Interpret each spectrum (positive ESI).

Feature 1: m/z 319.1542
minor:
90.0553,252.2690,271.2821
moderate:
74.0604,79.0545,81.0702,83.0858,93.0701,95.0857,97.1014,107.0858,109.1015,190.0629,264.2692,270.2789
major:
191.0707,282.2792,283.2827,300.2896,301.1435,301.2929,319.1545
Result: C18H23O5+; most likely C18H22O5 as [M+H]+. No structure assigned. Estimated probability 0.75. RT 594 s.
Assigned peaks: 79.0545: C6H7+; 81.0702: C6H9+; 83.0858: C6H11+; 93.0701: C7H9+; 95.0857: C7H11+; 97.1014: C7H13+; 107.0858: C8H11+; 109.1015: C8H13+; 190.0629: C11H10O3+•; 191.0707: C11H11O3+; 301.1435: C18H21O4+ (loss of H2O); 319.1545: C18H23O5+ precursor
Chance of each structure for C18H22O5 [M+H]+: 7% Zearalenone, CC1CCCC(=O)CCCC=Cc2cc(O)cc(O)c2C(=O)O1; 5% COc1cc2c(c(C)c1CC(C)C1(C)CCC(=O)O1)COC2=O; 3% COC(=O)CCC(C)=CCc1c(C)c(C)c2c(c1O)C(=O)OC2; 85% other

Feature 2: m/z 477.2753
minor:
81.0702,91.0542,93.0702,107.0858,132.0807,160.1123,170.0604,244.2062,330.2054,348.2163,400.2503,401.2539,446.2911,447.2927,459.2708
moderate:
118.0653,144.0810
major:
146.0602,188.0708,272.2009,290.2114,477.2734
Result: Tentative composition C29H37N2O4+. Estimated probability 0.78. RT 591 s.
Assigned peaks: 118.0653: C8H8N+; 144.0810: C10H10N+; 146.0602: C9H8NO+; 188.0708: C11H10NO2+; 244.2062: C17H26N+; 272.2009: C18H26NO+; 290.2114: C18H28NO2+; 477.2734: C29H37N2O4+ precursor

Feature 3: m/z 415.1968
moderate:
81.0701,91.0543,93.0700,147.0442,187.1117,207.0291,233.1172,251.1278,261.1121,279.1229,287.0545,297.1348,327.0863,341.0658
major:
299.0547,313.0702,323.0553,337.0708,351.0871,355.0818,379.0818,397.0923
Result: Low-mass fragments fit 93.0700 C7H9+, 91.0543 C7H7+, 81.0701 C6H9+. RT 585 s.

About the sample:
Organism listed for the study: Solanum lycopersicum
Instrument: Q Exactive
Extract: methanol-water (1:1)
Method: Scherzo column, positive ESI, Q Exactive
Material: soil
Dataset: Tomato Endophyte Positive Mode
MassIVE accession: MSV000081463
